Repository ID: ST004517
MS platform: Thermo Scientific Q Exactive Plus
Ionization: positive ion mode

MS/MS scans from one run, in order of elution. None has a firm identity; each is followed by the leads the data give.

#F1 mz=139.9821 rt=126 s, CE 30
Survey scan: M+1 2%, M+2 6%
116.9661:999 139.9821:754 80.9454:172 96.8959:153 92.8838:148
Likely inorganic or metal-containing ion. (p = 0.65)

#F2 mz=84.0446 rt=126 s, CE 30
84.0445:999[C4H6NO+ (precursor)] 56.0501:488[C3H6N+ loss of CO] 67.0549:43 55.0549:37
C4H6NO+; most likely C4H5NO as [M+H]+. No structure assigned. (p = 0.80) The spectrum may be mixed.

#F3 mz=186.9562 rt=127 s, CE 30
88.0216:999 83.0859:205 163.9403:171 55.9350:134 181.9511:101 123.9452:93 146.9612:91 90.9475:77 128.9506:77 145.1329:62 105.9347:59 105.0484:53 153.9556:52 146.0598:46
Likely inorganic or metal-containing ion. (p = 0.80) The spectrum may be mixed.

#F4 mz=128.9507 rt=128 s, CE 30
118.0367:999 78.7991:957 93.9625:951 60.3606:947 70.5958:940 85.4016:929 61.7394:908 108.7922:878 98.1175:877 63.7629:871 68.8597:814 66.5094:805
Ion formula probably C2H3Cl2O2+. Much of the strong signal is not assigned to this ion.

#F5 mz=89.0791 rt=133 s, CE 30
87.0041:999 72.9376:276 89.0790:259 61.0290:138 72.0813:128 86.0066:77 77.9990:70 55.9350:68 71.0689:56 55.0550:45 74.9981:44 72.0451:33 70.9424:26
Formula: undetermined. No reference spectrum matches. The spectrum may be mixed.

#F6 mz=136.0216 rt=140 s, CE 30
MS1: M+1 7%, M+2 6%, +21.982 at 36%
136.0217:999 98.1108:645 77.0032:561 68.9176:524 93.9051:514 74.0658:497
Ion formula probably C7H6NS+. Much of the strong signal is not assigned to this ion.

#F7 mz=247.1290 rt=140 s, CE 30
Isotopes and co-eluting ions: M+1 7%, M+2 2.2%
72.0812:999[C4H10N+] 118.0862:845[C5H12NO2+] 84.0445:458[C4H6NO+] 247.1290:253[C10H19N2O5+ (precursor)] 184.0966:205[C9H14NO3+ loss of CH5NO2] 218.0813:180 230.0811:134 130.0499:134[C5H8NO3+] 230.1023:113[C10H16NO5+ loss of NH3] 200.0707:78 233.7786:60 240.8598:58 170.8361:56 160.0769:52
[M+H]+ of C10H18N2O5; best candidate, uncertain: gamma-glutamylvaline, CC(C)C(NC(=O)CCC(N)C(=O)O)C(=O)O. Likely class: Carboxylic acids and derivatives. (p = 0.69).
Candidates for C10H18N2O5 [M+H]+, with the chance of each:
gamma-glutamylvaline, CC(C)C(NC(=O)CCC(N)C(=O)O)C(=O)O: 0.69
2-amino-5-[[(1S)-1-carboxybutyl]amino]-5-oxopentanoic acid, CCCC(NC(=O)CCC(N)C(=O)O)C(=O)O: 0.04
not listed: 0.27

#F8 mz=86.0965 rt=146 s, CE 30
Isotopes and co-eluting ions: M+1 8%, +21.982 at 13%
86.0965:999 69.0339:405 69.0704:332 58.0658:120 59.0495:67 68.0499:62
Composition C5H12N+; not identified further. Possibly formed in the source.

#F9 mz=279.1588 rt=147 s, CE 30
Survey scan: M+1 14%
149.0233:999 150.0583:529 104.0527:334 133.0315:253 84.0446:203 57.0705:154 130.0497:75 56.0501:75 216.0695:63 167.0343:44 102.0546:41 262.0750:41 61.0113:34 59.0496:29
Likely Dibutyl phthalate, CCCCOC(=O)c1ccccc1C(=O)OCCCC or a close isomer (C16H22O4, [M+H]+). Much of the strong signal is not assigned to this ion.

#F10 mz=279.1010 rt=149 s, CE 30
149.0234:999[C8H5O3+] 150.0583:758[C5H12NO2S+ from *NC(CCSC)C(=O)O] 104.0527:503[C4H10NS+] 133.0314:343[C5H9O2S+ from *C(CCSC)C(=O)O] 84.0445:338[C4H6NO+] 279.0998:256[C10H19N2O5S+ (precursor)] 57.0705:167[C4H9+] 56.0501:150[C3H6N+] 130.0496:108[C5H8NO3+ from *C(=O)CCC(N)C(=O)O] 262.0742:81[C10H16NO5S+ loss of NH3] 61.0113:68[C2H5S+] 102.0547:58[C4H8NO2+ from *CCC(N)C(=O)O] 168.0656:50[C8H10NO3+] 59.0497:47[C3H7O+]
[M+H]+ of C10H18N2O5S, probably gamma-Glutamylmethionine, CSCCC(NC(=O)CCC(N)C(=O)O)C(=O)O. (p = 0.81) The spectrum may be mixed.
Candidates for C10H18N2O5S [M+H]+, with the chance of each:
gamma-Glutamylmethionine, CSCCC(NC(=O)CCC(N)C(=O)O)C(=O)O: 0.81
not listed: 0.19

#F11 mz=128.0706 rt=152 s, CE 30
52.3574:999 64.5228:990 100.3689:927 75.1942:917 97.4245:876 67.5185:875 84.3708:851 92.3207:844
Ion formula probably C6H10NO2+. This scan alone may not settle the call. Much of the strong signal is not assigned to this ion. The spectrum may be mixed.

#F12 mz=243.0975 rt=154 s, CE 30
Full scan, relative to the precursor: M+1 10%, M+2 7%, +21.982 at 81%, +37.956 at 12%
127.0499:999[C5H7N2O2+ from *n1cc(C)c(=O)[nH]c1=O] 117.0546:226[C5H9O3+ from *C1CC(O)C(CO)O1] 99.0437:97[C5H7O2+] 197.1275:89 121.0612:63[C3H9N2O3+] 188.1584:63 110.1328:59 67.9441:59
[M+H]+ of C10H14N2O5, probably Thymidine, Cc1cn(C2CC(O)C(CO)O2)c(=O)[nH]c1=O. Likely class: Pyrimidine nucleosides. (p = 0.84).
Candidates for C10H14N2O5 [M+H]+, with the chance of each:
Thymidine, Cc1cn(C2CC(O)C(CO)O2)c(=O)[nH]c1=O: 0.84
CC=C1C(=O)NC(=O)N1C1CC(O)C(CO)O1: 0.04
not listed: 0.12

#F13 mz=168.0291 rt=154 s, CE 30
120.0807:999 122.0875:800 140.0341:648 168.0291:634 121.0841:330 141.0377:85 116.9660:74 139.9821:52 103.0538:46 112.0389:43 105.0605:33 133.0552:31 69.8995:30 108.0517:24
C7H6NO4+; most likely C7H5NO4 as [M+H]+. No structure assigned. Much of the strong signal is not assigned to this ion. The spectrum may be mixed.

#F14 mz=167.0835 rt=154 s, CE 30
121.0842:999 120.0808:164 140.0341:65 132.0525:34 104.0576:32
Low-mass fragments fit 120.0808 C8H10N+. Possible markers: 120.0808 (phenylalanine immonium). Formula: undetermined. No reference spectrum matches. The spectrum may be mixed.

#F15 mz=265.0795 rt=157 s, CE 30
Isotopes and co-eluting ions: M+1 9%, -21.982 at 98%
265.0796:999[C10H14N2NaO5+ (precursor)] 149.0322:555[C5H6N2NaO2+] 176.0156:277 120.0807:254[C8H10N+] 238.0164:160 72.9374:101 69.9813:74 132.0213:68
[M+Na]+ of C10H14N2O5; best candidate, uncertain: Thymidine, Cc1cn(C2CC(O)C(CO)O2)c(=O)[nH]c1=O. (p = 0.59).
Candidates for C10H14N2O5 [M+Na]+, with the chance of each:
Thymidine, Cc1cn(C2CC(O)C(CO)O2)c(=O)[nH]c1=O: 0.59
Cc1cn(C2OCC(O)C2CO)c(=O)nc1O: 0.04
not listed: 0.37
